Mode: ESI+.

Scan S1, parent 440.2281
405.191 | 4%; 355.154 | 7% (C21H23O5+ loss of CH11NO3); 233.117 | 4%; 193.086 | 22% (C11H13O3+); 181.086 | 5% (C10H13O3+); 167.070 | 100% (C9H11O3+); 163.075 | 18% (C10H11O2+); 161.060 | 6% (C10H9O2+); 151.075 | 4% (C9H11O2+); 131.049 | 5% (C9H7O+)
Result: [M+NH4]+ of C22H30O8; best candidate, uncertain: 5,5'-Dimethoxysecoisolariciresinol, COc1cc(CC(CO)C(CO)Cc2cc(OC)c(O)c(OC)c2)cc(OC)c1O. Class: Dibenzylbutane lignans. Observed at 3.0 min.
Possible structures for C22H30O8 [M+NH4]+ (probability): 5,5'-Dimethoxysecoisolariciresinol, COc1cc(CC(CO)C(CO)Cc2cc(OC)c(O)c(OC)c2)cc(OC)c1O 0.54; not listed 0.46

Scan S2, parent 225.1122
225.112 | 34% (precursor); 207.138 | 100%; 207.102 | 45% (C12H15O3+ loss of H2O); 189.091 | 86% (C12H13O2+ loss of 2 H2O); 179.107 | 47% (C11H15O2+ loss of CH2O2); 161.096 | 50% (C11H13O+ loss of CH2O2 + H2O); 137.096 | 38% (C9H13O+ loss of C3H4O3); 107.049 | 27% (C7H7O+); 99.044 | 42% (C5H7O2+); 95.049 | 49% (C6H7O+)
Result: Ion formula C12H17O4+; adduct and structure open. Observed at 3.0 min.

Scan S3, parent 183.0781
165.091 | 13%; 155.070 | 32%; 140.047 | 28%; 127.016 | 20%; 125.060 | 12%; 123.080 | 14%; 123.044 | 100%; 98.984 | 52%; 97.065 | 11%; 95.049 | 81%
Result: Ion formula C6H16O4P+; adduct and structure open. Much of the strong signal is not assigned to this ion. Observed at 3.0 min.

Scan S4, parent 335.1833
335.184 | 100% (precursor); 317.172 | 5% (C17H26NaO4+ loss of H2O); 203.128 | 6% (C10H19O4+); 145.086 | 10% (C7H13O3+); 127.076 | 6% (C7H11O2+); 125.060 | 6% (C7H9O2+); 123.080 | 6% (C8H11O+); 109.065 | 10% (C7H9O+); 97.065 | 7% (C6H9O+); 95.085 | 7% (C7H11+)
Result: [M+Na]+ of C17H28O5; a weak lead is Arteether, CCOC1OC2OC3(C)CCC4C(C)CCC(C1C)C24OO3 or something close to it. Observed at 3.0 min.
Possible structures for C17H28O5 [M+Na]+ (probability): Arteether, CCOC1OC2OC3(C)CCC4C(C)CCC(C1C)C24OO3 0.39; not listed 0.61

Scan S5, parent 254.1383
237.113 | 39% (C13H17O4+ loss of NH3); 219.102 | 100% (C13H15O3+ loss of H2O + NH3); 201.091 | 67% (C13H13O2+ loss of 2 H2O + NH3); 183.080 | 8% (C13H11O+ loss of H9NO3); 173.096 | 25% (C12H13O+ loss of CH7NO3); 159.081 | 16% (C11H11O+ loss of C2H9NO3); 135.081 | 10% (C9H11O+); 122.073 | 37% (C8H10O+•); 121.065 | 31% (C8H9O+); 99.044 | 12% (C5H7O2+)
Result: Ion formula probably C13H20NO4+. Observed at 3.1 min.

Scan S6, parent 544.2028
443.139 | 5%; 325.095 | 6%; 199.059 | 13%; 185.081 | 23% (C9H13O4+); 181.050 | 100% (C9H9O4+); 153.054 | 7% (C8H9O3+); 79.933 | 5%; 66.932 | 4%; 66.012 | 5%; 56.936 | 5%
Result: [M+NH4]+ of C24H30O13; a weak lead is COc1cc(C(=O)OCC2OC(Oc3cc(OC)c(OC)c(OC)c3)C(O)C(O)C2O)cc(OC)c1O or something close to it. A better scan would help confirm this. Observed at 3.1 min.
Possible structures for C24H30O13 [M+NH4]+ (probability): COc1cc(C(=O)OCC2OC(Oc3cc(OC)c(OC)c(OC)c3)C(O)C(O)C2O)cc(OC)c1O 0.14; COc1cc(OC)c(OC2OC(COC(=O)c3cc(OC)c(O)c(OC)c3)C(O)C(O)C2O)c(OC)c1 (in silico) 0.04; not listed 0.82

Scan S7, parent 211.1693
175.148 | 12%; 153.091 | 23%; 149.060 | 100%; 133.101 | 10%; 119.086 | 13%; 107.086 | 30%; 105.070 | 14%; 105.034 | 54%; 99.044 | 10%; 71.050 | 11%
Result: Ion formula C13H23O2+; adduct and structure open. Observed at 3.1 min.

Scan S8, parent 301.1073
301.108 | 100% (precursor); 266.147 | 19%; 241.085 | 24%; 226.062 | 17% (C14H10O3+•); 223.133 | 22%; 213.092 | 14% (C14H13O2+ loss of C3H4O3); 205.123 | 16%; 181.064 | 19% (C13H9O+); 111.080 | 14% (C7H11O+); 97.065 | 16% (C6H9O+)
Result: Ion formula C17H17O5+; adduct and structure open. Observed at 3.2 min.

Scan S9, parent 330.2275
295.191 | 25% (C17H27O4+ loss of H2O + NH3); 277.181 | 17% (C17H25O3+ loss of 2 H2O + NH3); 213.113 | 18% (C11H17O4+); 167.143 | 100% (C11H19O+); 153.092 | 15% (C9H13O2+); 149.133 | 43% (C11H17+); 125.060 | 14% (C7H9O2+); 107.086 | 22% (C8H11+); 95.085 | 14% (C7H11+); 71.049 | 13% (C4H7O+)
Result: Ion C17H32NO5+, likely [M+NH4]+ of C17H28O5; structure open. Observed at 3.2 min.

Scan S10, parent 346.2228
293.212 | 12%; 211.169 | 12% (C13H23O2+); 189.128 | 13% (C13H17O+); 143.107 | 28% (C8H15O2+); 127.112 | 12% (C8H15O+); 125.096 | 41% (C8H13O+); 107.086 | 30% (C8H11+); 99.044 | 14% (C5H7O2+); 71.050 | 15% (C4H7O+); 59.050 | 100% (C3H7O+)
Result: Ion C17H32NO6+, likely [M+NH4]+ of C17H28O6; structure open. Observed at 3.2 min.

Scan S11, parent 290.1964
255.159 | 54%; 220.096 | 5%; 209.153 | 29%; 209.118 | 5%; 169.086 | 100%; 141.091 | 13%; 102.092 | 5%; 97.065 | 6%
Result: Ion C14H28NO5+, likely [M+NH4]+ of C14H24O5; structure open. Much of the strong signal is not assigned to this ion. Observed at 3.2 min.

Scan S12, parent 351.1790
351.177 | 61% (precursor); 333.207 | 12%; 293.135 | 34% (C14H22NaO5+ loss of C3H6O); 235.095 | 100% (C11H16NaO4+); 149.096 | 12% (C10H13O+); 135.081 | 12% (C9H11O+); 125.096 | 13% (C8H13O+); 125.059 | 11% (C7H9O2+); 109.065 | 26% (C7H9O+); 99.044 | 19% (C5H7O2+)
Result: Ion C17H28NaO6+, likely [M+Na]+ of C17H28O6; structure open. A better scan would help confirm this. Observed at 3.2 min.

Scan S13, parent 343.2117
325.201 | 10% (C18H29O5+ loss of H2O); 307.191 | 16% (C18H27O4+ loss of 2 H2O); 209.118 | 12% (C12H17O3+); 181.050 | 100% (C9H9O4+); 163.112 | 11% (C11H15O+); 121.101 | 12% (C9H13+); 109.065 | 13% (C7H9O+); 93.070 | 11% (C7H9+); 83.049 | 10% (C5H7O+); 59.050 | 22% (C3H7O+)
Result: Ion C18H31O6+, likely [M+H]+ of C18H30O6; structure open. Observed at 3.2 min.

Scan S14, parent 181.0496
181.050 | 100% (precursor); 171.065 | 19%; 153.055 | 6% (C8H9O3+ loss of CO); 125.060 | 6% (C7H9O2+ loss of C2O2); 123.081 | 11%; 121.101 | 6%; 105.034 | 9% (C7H5O+ loss of C2H4O3); 95.049 | 8% (C6H7O+ loss of C3H2O3); 85.029 | 7% (C4H5O2+ loss of C5H4O2); 65.039 | 9% (C5H5+)
Result: Ion formula C9H9O4+; adduct and structure open. Observed at 3.3 min.

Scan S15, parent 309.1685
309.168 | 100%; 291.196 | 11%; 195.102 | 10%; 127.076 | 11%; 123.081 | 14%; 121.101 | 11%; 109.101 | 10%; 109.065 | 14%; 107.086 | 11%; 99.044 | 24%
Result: Small ions: 127.076 C7H11O2+, 123.081 C8H11O+, 121.101 C9H13+, 109.101 C8H13+, 109.065 C7H9O+, 107.086 C8H11+, 99.044 C5H7O2+. Observed at 3.3 min.

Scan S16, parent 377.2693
327.123 | 18%; 196.073 | 44% (C10H12O4+•); 195.065 | 11% (C10H11O4+); 181.050 | 34% (C9H9O4+); 179.071 | 18% (C10H11O3+); 178.063 | 67% (C10H10O3+•); 163.075 | 13% (C10H11O2+); 153.055 | 18% (C8H9O3+); 151.039 | 100% (C8H7O3+); 125.096 | 13% (C8H13O+)
Result: Ion formula probably C23H37O4+. Observed at 3.3 min.

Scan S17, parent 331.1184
331.118 | 100% (precursor); 271.096 | 8% (C16H15O4+ loss of C2H4O2); 238.063 | 8% (C15H10O3+•); 211.076 | 13% (C14H11O2+); 189.112 | 7%; 183.081 | 7% (C13H11O+); 151.075 | 19% (C9H11O2+); 151.039 | 20% (C8H7O3+); 137.060 | 16% (C8H9O2+); 125.096 | 12% (C8H13O+)
Result: Ion formula probably C18H19O6+. Observed at 3.3 min.

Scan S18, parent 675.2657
313.092 | 6% (C14H17O8+); 190.913 | 2%; 169.049 | 12% (C8H9O4+); 163.076 | 3%; 152.042 | 2%; 151.039 | 100% (C8H7O3+); 137.060 | 11% (C8H9O2+); 133.065 | 3%; 125.060 | 3%
Result: [M+H]+ of C34H42O14; a weak lead is COc1cc(CC(CO)C(CO)Cc2ccc(OC3OC(COC(=O)c4ccc(O)c(OC)c4)C(O)C(O)C3O)c(OC)c2)ccc1O or something close to it. Observed at 3.3 min.
Possible structures for C34H42O14 [M+H]+ (probability): COc1cc(CC(CO)C(CO)Cc2ccc(OC3OC(COC(=O)c4ccc(O)c(OC)c4)C(O)C(O)C3O)c(OC)c2)ccc1O 0.41; not listed 0.59

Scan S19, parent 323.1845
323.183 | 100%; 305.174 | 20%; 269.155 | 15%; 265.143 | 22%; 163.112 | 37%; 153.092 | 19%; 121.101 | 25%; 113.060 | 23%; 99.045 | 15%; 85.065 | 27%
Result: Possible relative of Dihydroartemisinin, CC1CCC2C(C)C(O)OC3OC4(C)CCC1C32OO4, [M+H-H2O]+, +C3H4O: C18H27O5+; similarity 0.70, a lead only. Mass differences fit H2O to 305.174. Small ions: 163.112 C11H15O+, 121.101 C9H13+, 113.060 C6H9O2+, 99.045 C5H7O2+, 85.065 C5H9O+. Observed at 3.3 min.

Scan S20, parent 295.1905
277.181 | 23% (C17H25O3+ loss of H2O); 249.110 | 100%; 209.117 | 40% (C12H17O3+ loss of C5H10O); 205.121 | 28%; 195.102 | 25% (C11H15O3+); 167.107 | 34% (C10H15O2+); 149.096 | 24% (C10H13O+); 125.096 | 25% (C8H13O+); 125.060 | 30% (C7H9O2+); 99.044 | 27% (C5H7O2+)
Result: Ion formula C17H27O4+; adduct and structure open. Observed at 3.4 min.

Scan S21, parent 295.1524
295.152 | 100% (precursor); 277.180 | 8%; 249.110 | 40% (C12H18NaO4+ loss of C2H6O); 209.117 | 17% (C12H17O3+ loss of C2H7NaO2); 205.120 | 12% (C11H18NaO2+ loss of C3H6O3); 167.107 | 11% (C10H15O2+); 125.096 | 8% (C8H13O+); 125.060 | 8% (C7H9O2+); 99.044 | 13% (C5H7O2+); 95.086 | 10% (C7H11+)
Result: Ion formula probably C14H24NaO5+. This ion alone may not settle the call. Observed at 3.4 min.

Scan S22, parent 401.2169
383.149 | 33%; 330.110 | 100%; 315.086 | 67%; 245.139 | 55% (C12H21O5+); 217.086 | 50% (C13H13O3+); 167.070 | 88% (C9H11O3+); 139.075 | 29% (C8H11O2+); 125.096 | 22% (C8H13O+); 107.049 | 24% (C7H7O+); 97.065 | 64% (C6H9O+)
Result: Ion formula probably C20H33O8+. This spectrum alone may not be enough to confirm it. Observed at 3.4 min.

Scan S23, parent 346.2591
311.221 | 100%; 293.212 | 44% (C18H29O3+ loss of 2 H2O + NH3); 275.201 | 45% (C18H27O2+ loss of H9NO3); 211.169 | 58% (C13H23O2+); 193.159 | 43%; 189.127 | 33% (C13H17O+); 155.107 | 34% (C9H15O2+); 151.075 | 37% (C9H11O2+); 125.060 | 36% (C7H9O2+); 123.081 | 33% (C8H11O+)
Result: Ion C18H36NO5+, likely [M+NH4]+ of C18H32O5; structure open. Observed at 3.4 min.

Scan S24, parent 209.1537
209.154 | 46% (precursor); 177.055 | 42%; 153.091 | 31% (C9H13O2+ loss of C4H8); 149.060 | 100%; 125.060 | 38% (C7H9O2+ loss of C6H12); 121.065 | 67% (C8H9O+ loss of C5H12O); 106.041 | 44% (C7H6O+•); 93.070 | 32% (C7H9+); 93.034 | 29% (C6H5O+); 71.050 | 29% (C4H7O+)
Result: Ion formula C13H21O2+; adduct and structure open. Observed at 3.4 min.

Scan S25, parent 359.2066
359.208 | 21% (precursor); 231.123 | 25% (C11H19O5+); 175.097 | 26% (C8H15O4+); 143.071 | 20% (C7H11O3+); 129.092 | 15% (C7H13O2+); 125.096 | 21% (C8H13O+); 111.081 | 42% (C7H11O+); 83.086 | 100% (C6H11+); 69.070 | 27% (C5H9+); 55.055 | 33% (C4H7+)
Result: Ion formula probably C18H31O7+. Observed at 3.4 min.
Possible structures for C18H30O7 [M+H]+ (probability): 9-[(8-carboxyoctanoyl)oxy]-9-oxononanoic acid, O=C(O)CCCCCCCC(=O)OC(=O)CCCCCCCC(=O)O 0.16; not listed 0.84

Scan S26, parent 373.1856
373.185 | 52% (precursor); 227.128 | 51% (C12H19O4+); 189.112 | 57% (C9H17O4+); 129.055 | 45% (C6H9O3+); 125.096 | 90% (C8H13O+); 111.044 | 100% (C6H7O2+); 101.060 | 79% (C5H9O2+); 97.101 | 93% (C7H13+); 83.049 | 30% (C5H7O+); 55.055 | 38% (C4H7+)
Result: Ion C18H29O8+, likely [M+H]+ of C18H28O8; structure open. A better scan would help confirm this. Observed at 3.5 min.
Possible structures for C18H28O8 [M+H]+ (probability): O=C1CCCCC(=O)OCCOC(=O)CCCCC(=O)OCCCCO1 (in silico) 0.10; not listed 0.90

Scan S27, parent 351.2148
351.215 | 100% (precursor); 333.206 | 4%; 211.133 | 20% (C12H19O3+); 193.123 | 12% (C12H17O2+); 153.091 | 25% (C9H13O2+); 151.112 | 3% (C10H15O+); 135.081 | 3% (C9H11O+); 133.101 | 4% (C10H13+); 109.065 | 6% (C7H9O+); 99.044 | 10% (C5H7O2+)
Result: Ion formula probably C18H32NaO5+. This spectrum alone may not be enough to confirm it. Observed at 3.5 min.

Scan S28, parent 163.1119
163.112 | 28% (precursor); 145.101 | 20% (C11H13+ loss of H2O); 135.117 | 8% (C10H15+ loss of CO); 131.049 | 100%; 107.086 | 14% (C8H11+ loss of C3H4O); 107.049 | 10% (C7H7O+ loss of C4H8); 105.070 | 8% (C8H9+ loss of C3H6O); 105.034 | 25% (C7H5O+ loss of C4H10); 103.054 | 36% (C8H7+ loss of C3H8O); 93.070 | 15% (C7H9+ loss of C4H6O)
Result: Ion formula C11H15O+; adduct and structure open. Observed at 3.5 min.
Possible structures for C11H16O2 [M+H-H2O]+ (probability): Dihydroactinidiolide, CC1(C)CCCC2(C)OC(=O)C=C12 0.04; 3-hydroxy-3,7-dimethyl-2,3a,4,7a-tetrahydro-1H-inden-5-one, CC1=CC(=O)CC2C1CCC2(C)O 0.04; CCC(O)C=CC=CC=CC(C)=O (in silico) 0.03; not listed 0.89

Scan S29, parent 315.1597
283.202 | 26%; 283.097 | 30%; 223.076 | 14%; 169.097 | 42%; 149.060 | 21% (C9H9O2+); 133.065 | 71% (C9H9O+); 107.049 | 100% (C7H7O+); 100.039 | 62%; 95.049 | 18% (C6H7O+); 72.008 | 22%
Result: [M+H]+ of C19H22O4; a weak lead is Platyphyllonol, O=C(CCc1ccc(O)cc1)CC(O)CCc1ccc(O)cc1 or something close to it. Observed at 3.5 min.
Possible structures for C19H22O4 [M+H]+ (probability): Platyphyllonol, O=C(CCc1ccc(O)cc1)CC(O)CCc1ccc(O)cc1 0.15; not listed 0.85

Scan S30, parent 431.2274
245.138 | 38% (C12H21O5+); 227.127 | 29% (C12H19O4+); 189.112 | 47% (C9H17O4+); 151.076 | 68% (C9H11O2+); 125.096 | 74% (C8H13O+); 123.081 | 100% (C8H11O+); 97.101 | 62% (C7H13+); 95.086 | 41% (C7H11+); 83.086 | 22% (C6H11+); 81.070 | 35% (C6H9+)
Result: Ion formula probably C21H35O9+. Observed at 3.5 min.

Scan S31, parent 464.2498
429.211 | 35% (C21H33O9+ loss of H2O + NH3); 259.118 | 22% (C12H19O6+); 245.139 | 80% (C12H21O5+); 241.107 | 23% (C12H17O5+); 227.128 | 93% (C12H19O4+); 189.113 | 28% (C9H17O4+); 167.071 | 70% (C9H11O3+); 139.076 | 100% (C8H11O2+); 125.096 | 31% (C8H13O+); 97.101 | 22% (C7H13+)
Result: Ion formula probably C21H38NO10+. Observed at 3.5 min.

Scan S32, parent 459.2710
416.266 | 26% (C21H38NO7+ loss of HNCO); 245.139 | 30% (C12H21O5+); 228.161 | 11%; 189.113 | 13%; 172.134 | 13% (C9H18NO2+); 154.123 | 100% (C9H16NO+); 137.097 | 12% (C9H13O+); 125.097 | 17% (C8H13O+); 109.102 | 14% (C8H13+); 97.102 | 11% (C7H13+)
Result: Ion C22H39N2O8+, likely [M+H]+ of C22H38N2O8; structure open. Observed at 3.6 min.

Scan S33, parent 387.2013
387.202 | 36% (precursor); 213.112 | 31% (C11H17O4+); 191.070 | 33% (C11H11O3+); 175.096 | 42% (C8H15O4+); 143.070 | 47% (C7H11O3+); 125.096 | 33% (C8H13O+); 111.081 | 48% (C7H11O+); 97.101 | 31% (C7H13+); 83.086 | 100% (C6H11+); 69.070 | 33% (C5H9+)
Result: Ion formula probably C19H31O8+. Observed at 3.6 min.

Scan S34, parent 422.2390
387.202 | 64% (C19H31O8+ loss of H2O + NH3); 245.139 | 53% (C12H21O5+); 231.123 | 41% (C11H19O5+); 227.128 | 76% (C12H19O4+); 217.107 | 52% (C10H17O5+); 213.112 | 100% (C11H17O4+); 189.112 | 27% (C9H17O4+); 175.097 | 35% (C8H15O4+); 143.070 | 35% (C7H11O3+); 83.086 | 44% (C6H11+)
Result: Ion formula probably C19H36NO9+. Observed at 3.6 min.

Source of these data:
Sample origin: Homo sapiens
Mass spectrometer: Q Exactive
Sample metadata: material: skin swab
Study: Pharm vs Control Skin study
